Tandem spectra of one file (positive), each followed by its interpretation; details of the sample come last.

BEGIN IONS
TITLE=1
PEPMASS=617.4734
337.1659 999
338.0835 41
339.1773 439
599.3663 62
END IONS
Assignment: Ion formula probably C36H66NaO6+. This scan alone may not settle the call. Eluted at 8.8 min.

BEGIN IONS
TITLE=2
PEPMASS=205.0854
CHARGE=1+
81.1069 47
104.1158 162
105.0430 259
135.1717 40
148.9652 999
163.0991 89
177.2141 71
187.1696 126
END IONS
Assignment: Ion formula probably C12H13O3+. This scan alone may not settle the call. Some main peaks are unassigned, so the spectrum may be mixed. Eluted at 8.8 min.

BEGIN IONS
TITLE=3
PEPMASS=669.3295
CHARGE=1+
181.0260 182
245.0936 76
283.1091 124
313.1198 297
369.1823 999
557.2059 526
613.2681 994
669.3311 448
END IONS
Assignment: Precursor loses C4H8 to 613.2681. Candidate ion formulas, none certain: C34H55O9P2+ (score 0.20, explains 100%). Eluted at 8.8 min.

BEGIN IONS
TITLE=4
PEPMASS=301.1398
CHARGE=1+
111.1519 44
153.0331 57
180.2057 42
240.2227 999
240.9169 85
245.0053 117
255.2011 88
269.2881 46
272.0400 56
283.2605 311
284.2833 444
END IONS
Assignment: The ion is C16H22NaO4+. This scan alone may not settle the call. Eluted at 8.9 min.

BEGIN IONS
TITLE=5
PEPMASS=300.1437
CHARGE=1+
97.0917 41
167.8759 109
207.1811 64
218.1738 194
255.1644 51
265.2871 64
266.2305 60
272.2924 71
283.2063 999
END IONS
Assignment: Ion formula probably C15H18N5O2+. This scan alone may not settle the call. Some main peaks are unassigned, so the spectrum may be mixed. Eluted at 8.9 min.

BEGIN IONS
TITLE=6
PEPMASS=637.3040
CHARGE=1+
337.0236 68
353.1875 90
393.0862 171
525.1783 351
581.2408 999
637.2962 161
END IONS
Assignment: Candidate ion formulas, none certain: C33H51O8P2+ (score 0.18, explains 100%). Eluted at 9.0 min.

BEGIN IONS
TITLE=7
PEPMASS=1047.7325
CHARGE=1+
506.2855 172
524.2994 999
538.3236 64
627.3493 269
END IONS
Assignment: Ion formula probably C52H109N2O14P2+. This scan alone may not settle the call. Some main peaks are unassigned, so the spectrum may be mixed. Eluted at 9.1 min.

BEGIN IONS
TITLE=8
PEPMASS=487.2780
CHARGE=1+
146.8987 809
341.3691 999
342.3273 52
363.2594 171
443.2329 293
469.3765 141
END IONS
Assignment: Ion formula probably C23H45NaO7P+. This scan alone may not settle the call. Eluted at 9.1 min.

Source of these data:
Source: Homo sapiens
Acquired on: LTQ Velos ETD
Clinical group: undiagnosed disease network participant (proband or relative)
Material: blood plasma
Method: LC-MS/MS lipidomics positive mode
Project: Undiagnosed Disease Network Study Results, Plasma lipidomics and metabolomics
